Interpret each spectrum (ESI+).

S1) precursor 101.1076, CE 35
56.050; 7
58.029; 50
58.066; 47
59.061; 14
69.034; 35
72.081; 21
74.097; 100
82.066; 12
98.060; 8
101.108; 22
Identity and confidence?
C5H13N2+; most likely C5H12N2 as [M+H]+. No structure assigned. Estimated probability 0.83. The spectrum may be mixed. Elutes at 0.7 min.
Peak assignments: 101.108 C5H13N2+ precursor; 74.097 C4H12N+ (HCN lost); 72.081 C4H10N+ (CH3N lost); 59.061 C2H7N2+ (C3H6 lost); 58.066 C3H8N+ (C2H5N lost); 56.050 C3H6N+ (C2H7N lost)
Ranked candidates for C5H12N2 [M+H]+: 44% N-Methylpiperazine, CN1CCNCC1; 56% none of these

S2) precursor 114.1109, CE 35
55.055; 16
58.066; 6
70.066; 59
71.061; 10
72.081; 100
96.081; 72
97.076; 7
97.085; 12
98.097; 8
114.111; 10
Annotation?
No confident formula. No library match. The spectrum may be mixed. Elutes at 0.7 min.

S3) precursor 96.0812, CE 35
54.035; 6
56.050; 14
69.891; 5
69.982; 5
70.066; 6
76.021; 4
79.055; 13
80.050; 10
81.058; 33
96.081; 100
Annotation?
C6H10N+; most likely C6H9N as [M+H]+. No structure assigned. Estimated probability 0.76. Elutes at 0.7 min.
Peak assignments: 96.081 C6H10N+ precursor; 80.050 C5H6N+ (CH4 lost); 79.055 C6H7+ (NH3 lost); 70.066 C4H8N+ (C2H2 lost); 56.050 C3H6N+ (C3H4 lost); 54.035 C3H4N+ (C3H6 lost)

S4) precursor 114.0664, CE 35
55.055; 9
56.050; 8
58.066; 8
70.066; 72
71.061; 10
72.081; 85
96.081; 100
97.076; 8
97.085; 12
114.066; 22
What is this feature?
C4H8N3O+; most likely C4H7N3O as [M+H]+. No structure assigned. The spectrum may be mixed. Elutes at 0.7 min.

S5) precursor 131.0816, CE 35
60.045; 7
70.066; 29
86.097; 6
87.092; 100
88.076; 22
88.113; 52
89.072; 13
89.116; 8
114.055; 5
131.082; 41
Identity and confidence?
C5H11N2O2+; most likely C5H10N2O2 as [M+H]+. No structure assigned. Estimated probability 0.73. The spectrum may be mixed. Elutes at 0.7 min.
Peak assignments: 131.082 C5H11N2O2+ precursor; 114.055 C5H8NO2+ (NH3 lost); 89.072 C3H9N2O+ (C2H2O lost); 88.076 C4H10NO+ (HNCO lost); 87.092 C4H11N2+ (CO2 lost); 70.066 C4H8N+ (CH3NO2 lost); 60.045 C2H6NO+ (C3H5NO lost)
Ranked candidates for C5H10N2O2 [M+H]+: 15% 4-(hydroxymethyl)-5-methylimidazolidin-2-one, CC1NC(=O)NC1CO; 11% 4-hydroxy-1-methyl-1,3-diazinan-2-one, CN1CCC(O)NC1=O; 74% none of these

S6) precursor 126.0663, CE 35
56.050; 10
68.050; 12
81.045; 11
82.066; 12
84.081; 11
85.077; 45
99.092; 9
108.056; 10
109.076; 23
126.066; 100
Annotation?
C5H8N3O+; most likely C5H7N3O as [M+H]+. No structure assigned. The spectrum may be mixed. Elutes at 0.8 min.

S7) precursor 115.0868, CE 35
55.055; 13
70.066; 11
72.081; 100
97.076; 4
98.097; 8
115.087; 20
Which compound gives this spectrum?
C5H11N2O+; most likely C5H10N2O as [M+H]+. No structure assigned. Estimated probability 0.87. The spectrum may be mixed. Elutes at 0.7 min.
Peak assignments: 115.087 C5H11N2O+ precursor; 72.081 C4H10N+ (HNCO lost); 70.066 C4H8N+ (CH3NO lost); 55.055 C4H7+ (CH4N2O lost)
Ranked candidates for C5H10N2O [M+H]+: 7% 1,3-diazepan-2-one, O=C1NCCCCN1; 5% 4,5-dimethylimidazolidin-2-one, CC1NC(=O)NC1C; 88% none of these

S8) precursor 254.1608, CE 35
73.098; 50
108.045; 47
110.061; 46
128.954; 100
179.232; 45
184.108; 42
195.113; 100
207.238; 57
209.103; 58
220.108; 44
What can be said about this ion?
Tentative composition C11H20N5O2+. Another ion of the same compound would help confirm this. Elutes at 0.7 min.

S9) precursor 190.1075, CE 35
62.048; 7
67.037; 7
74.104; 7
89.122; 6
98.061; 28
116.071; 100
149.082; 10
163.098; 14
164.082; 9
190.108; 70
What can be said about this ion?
Precursor loses HCN to 163.098. Fragments with one fitting formula: 149.082 C7H9N4+, 116.071 C5H10NO2+, 98.061 C5H8NO+. Candidate ion formulas, none certain: C8H16NO4+ (38% of fragment height). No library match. Elutes at 0.8 min.

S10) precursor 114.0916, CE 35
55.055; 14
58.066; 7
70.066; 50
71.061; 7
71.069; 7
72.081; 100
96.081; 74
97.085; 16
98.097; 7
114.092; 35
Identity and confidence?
C6H12NO+; most likely C6H11NO as [M+H]+. No structure assigned. Estimated probability 0.73. The spectrum may be mixed. Elutes at 0.6 min.
Peak assignments: 114.092 C6H12NO+ precursor; 96.081 C6H10N+ (H2O lost); 72.081 C4H10N+ (C2H2O lost); 70.066 C4H8N+ (C2H4O lost); 58.066 C3H8N+ (C3H4O lost); 55.055 C4H7+ (C2H5NO lost)

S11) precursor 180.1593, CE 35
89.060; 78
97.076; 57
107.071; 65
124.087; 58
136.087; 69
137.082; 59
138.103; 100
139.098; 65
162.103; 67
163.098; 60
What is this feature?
Fragments with one fitting formula: 107.071 C4H11O3+. No confident formula. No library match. The spectrum may be mixed. Elutes at 0.7 min.

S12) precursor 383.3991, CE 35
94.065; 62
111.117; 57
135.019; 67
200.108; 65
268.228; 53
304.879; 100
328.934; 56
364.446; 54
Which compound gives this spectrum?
Tentative composition C24H51N2O+. Another ion of the same compound would help confirm this. Some main peaks are unassigned, so the spectrum may be mixed. Elutes at 0.8 min.

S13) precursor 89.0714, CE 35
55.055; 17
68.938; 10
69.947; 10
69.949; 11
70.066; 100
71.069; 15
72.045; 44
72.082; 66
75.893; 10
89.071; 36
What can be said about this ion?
Precursor loses NH3 to 72.045. Fragments with one fitting formula: 72.045 C3H6NO+. No confident formula. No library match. The spectrum may be mixed. Elutes at 0.8 min.

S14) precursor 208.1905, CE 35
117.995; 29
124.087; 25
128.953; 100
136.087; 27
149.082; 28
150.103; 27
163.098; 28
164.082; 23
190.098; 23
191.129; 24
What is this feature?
No confident formula. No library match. The spectrum may be mixed. Elutes at 0.7 min.

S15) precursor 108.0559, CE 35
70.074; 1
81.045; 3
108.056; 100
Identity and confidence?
Tentative composition C5H6N3+. Another ion of the same compound would help confirm this. Estimated probability 0.73. Elutes at 0.7 min.
Peak assignments: 108.056 C5H6N3+ precursor; 81.045 C4H5N2+ (HCN lost)

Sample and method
Source: Bacteroides fragilis
Instrument: Thermo Q-Exactive HF
Sample: method: HILIC-HRMS; strain: ATCC 25285; treatment: 13C-labelled inulin tracer; time: 24 h; material: microbial cells
Title: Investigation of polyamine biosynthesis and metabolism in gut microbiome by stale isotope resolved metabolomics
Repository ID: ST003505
